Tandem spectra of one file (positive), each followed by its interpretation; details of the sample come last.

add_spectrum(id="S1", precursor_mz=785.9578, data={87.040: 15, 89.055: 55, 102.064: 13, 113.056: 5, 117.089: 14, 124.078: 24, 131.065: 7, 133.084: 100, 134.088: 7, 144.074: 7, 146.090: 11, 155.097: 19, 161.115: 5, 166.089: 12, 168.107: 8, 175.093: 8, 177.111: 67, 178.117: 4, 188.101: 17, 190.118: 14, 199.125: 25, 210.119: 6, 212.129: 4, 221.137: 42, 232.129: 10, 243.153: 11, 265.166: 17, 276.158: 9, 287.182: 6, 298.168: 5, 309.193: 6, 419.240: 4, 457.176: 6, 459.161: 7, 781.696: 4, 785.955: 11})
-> By mass alone: 144.074 C5H10N3O2+, 102.064 C3H8N3O+. No confident formula. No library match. RT = 3.4 min

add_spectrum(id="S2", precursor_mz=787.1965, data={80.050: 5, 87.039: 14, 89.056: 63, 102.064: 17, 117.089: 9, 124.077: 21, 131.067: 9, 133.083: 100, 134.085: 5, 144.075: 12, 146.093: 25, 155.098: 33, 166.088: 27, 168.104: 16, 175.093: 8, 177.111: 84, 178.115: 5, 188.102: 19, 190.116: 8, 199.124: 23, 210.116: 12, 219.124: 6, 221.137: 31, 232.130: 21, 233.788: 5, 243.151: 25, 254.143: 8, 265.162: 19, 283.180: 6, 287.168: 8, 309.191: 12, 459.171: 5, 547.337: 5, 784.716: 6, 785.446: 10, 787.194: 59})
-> By mass alone: 102.064 C3H8N3O+, 80.050 C5H6N+. No confident formula. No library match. RT = 3.4 min

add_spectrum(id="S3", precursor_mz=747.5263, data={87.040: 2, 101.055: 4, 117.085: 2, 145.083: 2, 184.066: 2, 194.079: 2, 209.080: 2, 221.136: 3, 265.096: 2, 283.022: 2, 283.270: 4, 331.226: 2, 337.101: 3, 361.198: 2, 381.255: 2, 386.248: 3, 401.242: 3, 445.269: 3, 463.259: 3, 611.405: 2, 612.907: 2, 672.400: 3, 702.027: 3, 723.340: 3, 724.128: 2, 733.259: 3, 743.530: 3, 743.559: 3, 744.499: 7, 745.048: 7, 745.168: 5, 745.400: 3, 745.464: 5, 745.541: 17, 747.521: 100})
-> Tentative composition C38H76NaO12+. Another ion of the same compound would help confirm this. RT = 5.8 min

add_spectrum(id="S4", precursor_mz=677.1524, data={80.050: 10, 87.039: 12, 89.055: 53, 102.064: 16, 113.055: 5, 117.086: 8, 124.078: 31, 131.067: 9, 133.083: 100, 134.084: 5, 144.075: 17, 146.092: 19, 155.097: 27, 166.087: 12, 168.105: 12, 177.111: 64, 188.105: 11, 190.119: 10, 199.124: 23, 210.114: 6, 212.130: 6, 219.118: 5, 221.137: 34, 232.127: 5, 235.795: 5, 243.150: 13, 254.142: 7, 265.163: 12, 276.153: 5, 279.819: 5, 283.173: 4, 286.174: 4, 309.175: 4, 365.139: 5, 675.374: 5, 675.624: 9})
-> By mass alone: 144.075 C5H10N3O2+, 80.050 C5H6N+. No confident formula. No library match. RT = 3.3 min

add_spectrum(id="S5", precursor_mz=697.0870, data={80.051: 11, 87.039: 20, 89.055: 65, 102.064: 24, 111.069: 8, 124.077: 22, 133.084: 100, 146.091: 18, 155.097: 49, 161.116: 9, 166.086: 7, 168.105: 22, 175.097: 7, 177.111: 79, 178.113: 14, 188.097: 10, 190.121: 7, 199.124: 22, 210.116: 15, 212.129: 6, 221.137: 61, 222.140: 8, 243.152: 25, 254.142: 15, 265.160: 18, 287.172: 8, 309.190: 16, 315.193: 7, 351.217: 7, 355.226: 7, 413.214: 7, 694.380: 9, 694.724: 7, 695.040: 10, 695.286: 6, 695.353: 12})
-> By mass alone: 124.077 C7H10NO+, 102.064 C3H8N3O+, 80.051 C5H6N+. No confident formula. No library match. RT = 3.2 min

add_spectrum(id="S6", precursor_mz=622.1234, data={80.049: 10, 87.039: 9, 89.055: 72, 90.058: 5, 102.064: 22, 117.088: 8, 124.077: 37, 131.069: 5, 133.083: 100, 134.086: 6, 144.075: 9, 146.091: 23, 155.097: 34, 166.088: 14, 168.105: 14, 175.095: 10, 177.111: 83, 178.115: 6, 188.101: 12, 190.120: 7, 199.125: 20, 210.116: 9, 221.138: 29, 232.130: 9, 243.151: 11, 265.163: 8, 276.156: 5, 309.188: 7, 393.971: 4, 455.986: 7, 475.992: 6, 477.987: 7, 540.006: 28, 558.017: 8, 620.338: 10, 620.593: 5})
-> By mass alone: 144.075 C5H10N3O2+, 102.064 C3H8N3O+, 80.049 C5H6N+. No confident formula. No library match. RT = 3.3 min

add_spectrum(id="S7", precursor_mz=798.2264, data={80.049: (13, "C5H6N+"), 89.055: 69, 102.064: (16, "C3H8N3O+"), 117.086: 11, 124.076: (22, "C7H10NO+"), 131.069: (8, "C6H11O3+"), 133.083: 100, 144.074: (13, "C5H10N3O2+"), 146.091: (31, "C5H12N3O2+"), 155.097: 37, 166.088: 18, 168.107: 14, 175.093: 21, 177.111: (66, "C8H17O4+"), 178.115: 14, 188.102: (10, "C7H14N3O3+"), 190.118: (7, "C7H16N3O3+"), 199.127: 18, 201.110: 10, 210.117: 12, 212.134: 10, 221.138: 48, 232.129: (16, "C9H18N3O4+"), 243.152: (37, "C15H24K+"), 254.141: 7, 265.165: 17, 309.192: 8, 353.221: 7, 427.246: 7, 459.275: 8, 795.421: 8, 795.489: 8, 795.732: 10, 795.974: 8, 796.437: 9, 796.710: 17})
-> Tentative composition C39H41KN3O13+. Another ion of the same compound would help confirm this. RT = 3.4 min

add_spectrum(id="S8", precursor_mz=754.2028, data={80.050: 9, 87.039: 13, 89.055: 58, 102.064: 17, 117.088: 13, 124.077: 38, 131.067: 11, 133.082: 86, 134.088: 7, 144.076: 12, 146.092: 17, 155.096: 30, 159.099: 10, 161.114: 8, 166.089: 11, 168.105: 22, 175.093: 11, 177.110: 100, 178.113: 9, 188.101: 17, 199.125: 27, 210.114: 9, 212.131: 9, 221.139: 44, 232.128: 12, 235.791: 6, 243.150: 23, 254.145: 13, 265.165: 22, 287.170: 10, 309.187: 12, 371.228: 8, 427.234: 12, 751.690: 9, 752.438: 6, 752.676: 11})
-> By mass alone: 124.077 C7H10NO+, 102.064 C3H8N3O+, 80.050 C5H6N+. No confident formula. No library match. RT = 3.4 min

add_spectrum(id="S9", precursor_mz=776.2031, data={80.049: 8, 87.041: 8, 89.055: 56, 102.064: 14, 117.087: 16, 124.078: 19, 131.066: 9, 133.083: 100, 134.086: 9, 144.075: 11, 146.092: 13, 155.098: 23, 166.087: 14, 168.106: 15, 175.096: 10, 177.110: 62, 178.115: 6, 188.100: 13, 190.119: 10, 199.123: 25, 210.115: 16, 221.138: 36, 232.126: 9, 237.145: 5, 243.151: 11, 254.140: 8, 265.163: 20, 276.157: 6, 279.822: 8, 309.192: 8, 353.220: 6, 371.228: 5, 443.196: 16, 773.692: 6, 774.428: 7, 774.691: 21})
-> By mass alone: 144.075 C5H10N3O2+, 102.064 C3H8N3O+. No confident formula. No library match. RT = 3.4 min

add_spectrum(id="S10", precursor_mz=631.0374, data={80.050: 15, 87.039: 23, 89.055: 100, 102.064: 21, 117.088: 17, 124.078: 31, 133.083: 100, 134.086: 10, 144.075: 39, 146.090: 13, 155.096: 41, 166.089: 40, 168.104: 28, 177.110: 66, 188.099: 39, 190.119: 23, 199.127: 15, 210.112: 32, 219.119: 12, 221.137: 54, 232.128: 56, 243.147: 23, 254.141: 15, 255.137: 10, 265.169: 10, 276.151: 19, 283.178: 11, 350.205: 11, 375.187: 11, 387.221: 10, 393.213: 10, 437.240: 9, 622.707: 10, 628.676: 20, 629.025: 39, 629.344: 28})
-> By mass alone: 146.090 C5H12N3O2+, 144.075 C5H10N3O2+, 102.064 C3H8N3O+, 80.050 C5H6N+. No confident formula. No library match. RT = 3.2 min

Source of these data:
Species: Homo sapiens
MS platform: maXis
Clinical group: healthy
Material: skin
Data set: DrugMetabolism
Keywords: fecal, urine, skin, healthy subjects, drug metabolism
